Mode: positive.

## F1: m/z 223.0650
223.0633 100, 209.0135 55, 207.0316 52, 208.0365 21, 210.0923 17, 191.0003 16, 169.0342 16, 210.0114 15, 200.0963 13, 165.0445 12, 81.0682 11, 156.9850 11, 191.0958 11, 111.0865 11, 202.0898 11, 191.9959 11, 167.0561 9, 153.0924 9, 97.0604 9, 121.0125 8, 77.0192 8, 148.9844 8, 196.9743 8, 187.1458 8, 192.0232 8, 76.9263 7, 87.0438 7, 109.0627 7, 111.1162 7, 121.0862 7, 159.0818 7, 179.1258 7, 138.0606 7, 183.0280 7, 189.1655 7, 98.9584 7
Neutral losses: CH5N to 192.0232, 3 H2O to 169.0342. Low-mass fragments fit 121.0862 C5H13O3+, 87.0438 C4H7O2+. Formula: undetermined. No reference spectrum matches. It comes off at 3.7 min.

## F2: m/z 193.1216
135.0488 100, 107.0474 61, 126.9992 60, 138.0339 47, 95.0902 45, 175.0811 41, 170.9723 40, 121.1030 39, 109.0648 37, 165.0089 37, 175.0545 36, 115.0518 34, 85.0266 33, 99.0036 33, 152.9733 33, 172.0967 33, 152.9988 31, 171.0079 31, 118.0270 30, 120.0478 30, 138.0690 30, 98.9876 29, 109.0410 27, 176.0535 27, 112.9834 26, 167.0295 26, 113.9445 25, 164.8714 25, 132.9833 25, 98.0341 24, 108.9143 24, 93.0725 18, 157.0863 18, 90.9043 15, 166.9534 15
Tentative composition C12H17O2+. Possibly formed in the source. Some main peaks are unassigned, so the spectrum may be mixed. It comes off at 3.7 min.

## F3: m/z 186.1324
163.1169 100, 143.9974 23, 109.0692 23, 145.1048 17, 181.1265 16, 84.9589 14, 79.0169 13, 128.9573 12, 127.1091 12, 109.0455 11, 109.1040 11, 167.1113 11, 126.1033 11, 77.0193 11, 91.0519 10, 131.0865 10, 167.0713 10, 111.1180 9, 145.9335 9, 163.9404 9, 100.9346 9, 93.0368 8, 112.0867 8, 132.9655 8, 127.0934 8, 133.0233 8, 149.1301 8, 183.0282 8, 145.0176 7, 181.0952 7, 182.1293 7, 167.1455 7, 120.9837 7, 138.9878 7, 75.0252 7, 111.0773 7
Low-mass fragments fit 111.1180 C8H15+. Formula: undetermined. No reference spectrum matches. It comes off at 3.8 min.

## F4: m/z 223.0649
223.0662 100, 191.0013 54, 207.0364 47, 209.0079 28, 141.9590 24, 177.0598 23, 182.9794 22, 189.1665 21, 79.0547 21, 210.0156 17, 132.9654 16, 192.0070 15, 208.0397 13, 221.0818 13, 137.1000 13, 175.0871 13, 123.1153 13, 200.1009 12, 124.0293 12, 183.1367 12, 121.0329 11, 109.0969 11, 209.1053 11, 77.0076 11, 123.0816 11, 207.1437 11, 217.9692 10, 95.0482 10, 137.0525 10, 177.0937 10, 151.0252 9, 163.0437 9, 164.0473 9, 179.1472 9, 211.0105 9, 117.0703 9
Neutral losses: CH2O2 to 177.0598, C2H4O2 to 163.0437, C6H10O4 to 77.0076. Low-mass fragments fit 117.0703 C9H9+, 79.0547 C6H7+. Formula: undetermined. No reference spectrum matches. It comes off at 3.8 min.

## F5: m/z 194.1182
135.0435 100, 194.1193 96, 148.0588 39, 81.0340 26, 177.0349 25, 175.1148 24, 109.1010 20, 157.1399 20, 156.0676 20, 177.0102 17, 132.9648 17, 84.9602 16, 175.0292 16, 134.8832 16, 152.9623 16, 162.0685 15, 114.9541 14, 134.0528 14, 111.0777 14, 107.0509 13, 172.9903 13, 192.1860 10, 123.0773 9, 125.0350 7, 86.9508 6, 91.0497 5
Ion formula C11H16NO2+; adduct and structure open. It comes off at 3.8 min.

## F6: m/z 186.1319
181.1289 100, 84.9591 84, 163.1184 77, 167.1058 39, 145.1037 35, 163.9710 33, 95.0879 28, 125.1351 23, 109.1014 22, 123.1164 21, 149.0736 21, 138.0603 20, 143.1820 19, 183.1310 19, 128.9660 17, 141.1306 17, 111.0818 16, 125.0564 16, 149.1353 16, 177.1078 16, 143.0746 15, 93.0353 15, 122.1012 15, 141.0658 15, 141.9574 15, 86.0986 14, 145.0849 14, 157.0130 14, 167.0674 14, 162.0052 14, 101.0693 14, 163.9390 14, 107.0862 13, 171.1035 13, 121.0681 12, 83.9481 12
Low-mass fragments fit 123.1164 C9H15+, 109.1014 C8H13+. Formula: undetermined. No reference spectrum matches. It comes off at 3.8 min.

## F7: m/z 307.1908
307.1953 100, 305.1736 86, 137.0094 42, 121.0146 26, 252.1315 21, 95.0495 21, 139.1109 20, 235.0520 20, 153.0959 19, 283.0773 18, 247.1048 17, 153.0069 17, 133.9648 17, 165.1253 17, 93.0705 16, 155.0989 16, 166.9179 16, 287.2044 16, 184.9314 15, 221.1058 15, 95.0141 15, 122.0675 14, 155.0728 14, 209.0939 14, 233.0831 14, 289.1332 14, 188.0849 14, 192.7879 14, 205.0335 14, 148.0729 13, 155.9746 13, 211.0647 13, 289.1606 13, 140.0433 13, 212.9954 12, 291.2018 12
Low-mass fragments fit 95.0495 C6H7O+, 93.0705 C7H9+. Formula: undetermined. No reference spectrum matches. It comes off at 3.8 min.

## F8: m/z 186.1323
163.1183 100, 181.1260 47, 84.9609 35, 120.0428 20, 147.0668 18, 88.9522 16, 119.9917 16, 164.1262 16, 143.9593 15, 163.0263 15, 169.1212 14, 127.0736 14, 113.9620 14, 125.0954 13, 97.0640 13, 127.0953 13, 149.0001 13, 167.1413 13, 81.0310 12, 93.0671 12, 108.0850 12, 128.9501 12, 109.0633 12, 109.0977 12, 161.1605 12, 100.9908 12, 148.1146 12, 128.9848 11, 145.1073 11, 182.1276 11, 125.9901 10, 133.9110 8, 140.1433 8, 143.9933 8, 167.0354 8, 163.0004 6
Neutral losses: C6H6 to 108.0850. Low-mass fragments fit 140.1433 C9H18N+. Formula: undetermined. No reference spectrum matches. It comes off at 3.8 min.

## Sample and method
MS platform: maXis
Run type: blank
Project: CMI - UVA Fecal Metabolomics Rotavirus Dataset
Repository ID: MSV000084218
